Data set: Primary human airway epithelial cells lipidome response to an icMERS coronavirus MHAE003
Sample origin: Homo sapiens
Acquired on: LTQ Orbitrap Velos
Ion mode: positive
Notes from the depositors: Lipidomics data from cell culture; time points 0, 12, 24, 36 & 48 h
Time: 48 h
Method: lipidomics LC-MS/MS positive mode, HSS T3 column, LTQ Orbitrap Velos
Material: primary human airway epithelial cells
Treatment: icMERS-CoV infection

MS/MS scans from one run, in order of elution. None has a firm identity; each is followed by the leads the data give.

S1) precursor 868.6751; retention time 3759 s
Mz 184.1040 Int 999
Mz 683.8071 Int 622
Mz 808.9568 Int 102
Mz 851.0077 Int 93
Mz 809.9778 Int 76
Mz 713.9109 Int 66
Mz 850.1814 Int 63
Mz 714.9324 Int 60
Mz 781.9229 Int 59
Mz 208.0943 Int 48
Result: Ion formula probably C50H95NO8P+. A better scan would help confirm this.

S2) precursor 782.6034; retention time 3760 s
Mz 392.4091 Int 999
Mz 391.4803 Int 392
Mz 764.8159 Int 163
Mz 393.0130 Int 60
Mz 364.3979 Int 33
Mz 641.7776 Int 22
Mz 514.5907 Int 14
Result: Ion formula probably C45H85NO7P+. Much of the strong signal is not assigned to this ion.

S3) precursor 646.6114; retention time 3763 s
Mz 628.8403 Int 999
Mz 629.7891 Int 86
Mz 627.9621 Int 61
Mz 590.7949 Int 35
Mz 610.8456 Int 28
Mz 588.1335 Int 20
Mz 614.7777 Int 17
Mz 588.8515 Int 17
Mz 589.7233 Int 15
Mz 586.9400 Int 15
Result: Ion formula C42H80NO3+; adduct and structure open. A better scan would help confirm this.

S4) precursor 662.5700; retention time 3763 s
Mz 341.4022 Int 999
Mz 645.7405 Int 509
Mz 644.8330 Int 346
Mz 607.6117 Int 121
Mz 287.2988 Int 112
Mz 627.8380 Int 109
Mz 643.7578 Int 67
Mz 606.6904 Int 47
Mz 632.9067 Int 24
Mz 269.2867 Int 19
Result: Ion formula C41H76NO5+; adduct and structure open. A better scan would help confirm this. Much of the strong signal is not assigned to this ion.

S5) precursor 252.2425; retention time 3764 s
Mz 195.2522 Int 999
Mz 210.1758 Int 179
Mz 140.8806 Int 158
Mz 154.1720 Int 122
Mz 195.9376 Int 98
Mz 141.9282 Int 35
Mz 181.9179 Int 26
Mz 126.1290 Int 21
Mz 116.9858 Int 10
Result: Ion formula C15H30N3+; adduct and structure open. A better scan would help confirm this. Much of the strong signal is not assigned to this ion.

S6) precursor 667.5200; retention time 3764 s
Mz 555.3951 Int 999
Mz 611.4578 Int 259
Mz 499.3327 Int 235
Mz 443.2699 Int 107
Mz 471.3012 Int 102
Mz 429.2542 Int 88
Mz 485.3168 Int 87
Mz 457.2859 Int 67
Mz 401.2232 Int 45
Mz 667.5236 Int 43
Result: Ion formula probably C43H72O3P+. (p = 0.51).
Assigned peaks: 401.2232 C24H34O3P+; 429.2542 C26H38O3P+; 443.2699 C27H40O3P+; 457.2859 C28H42O3P+; 471.3012 C29H44O3P+ (C14H28 lost); 485.3168 C30H46O3P+ (C13H26 lost); 499.3327 C31H48O3P+ (C12H24 lost); 555.3951 C35H56O3P+ (C8H16 lost); 611.4578 C39H64O3P+ (C4H8 lost); 667.5236 C43H72O3P+ precursor

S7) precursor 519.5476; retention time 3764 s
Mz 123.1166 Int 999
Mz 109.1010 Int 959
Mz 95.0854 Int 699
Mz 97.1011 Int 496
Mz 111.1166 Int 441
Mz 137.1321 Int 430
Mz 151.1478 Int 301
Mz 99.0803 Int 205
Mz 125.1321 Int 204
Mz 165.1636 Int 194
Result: Formula candidates: C36H71O+ 0.69. If right, neutral C36H70O, [M+H]+. Under C36H71O+: main product ions: 165.1636 C12H21+, 151.1478 C11H19+, 137.1321 C10H17+, 125.1321 C9H17+, 123.1166 C9H15+, 111.1166 C8H15+, 109.1010 C8H13+, 99.0803 C6H11O+, 97.1011 C7H13+, 95.0854 C7H11+.

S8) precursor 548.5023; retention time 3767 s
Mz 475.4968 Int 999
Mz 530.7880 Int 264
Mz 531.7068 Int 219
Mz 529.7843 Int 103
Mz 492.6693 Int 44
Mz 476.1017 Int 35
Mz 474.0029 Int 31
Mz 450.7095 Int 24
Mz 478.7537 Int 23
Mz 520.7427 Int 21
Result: Ion formula probably C35H66NO3+. A better scan would help confirm this.
